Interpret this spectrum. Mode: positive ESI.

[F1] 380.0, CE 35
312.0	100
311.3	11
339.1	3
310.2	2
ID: Likely inorganic or metal-containing ion. A better scan would help confirm this. Confidence 0.78. Elutes at 37.5 min.

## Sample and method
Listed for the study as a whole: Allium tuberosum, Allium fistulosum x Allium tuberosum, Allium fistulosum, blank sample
MS platform: LTQ-FT (Thermo Fisher Scientific)
Run details: cultivar: Kinumidori; tissue: leaf; organism: Allium tuberosum
Study: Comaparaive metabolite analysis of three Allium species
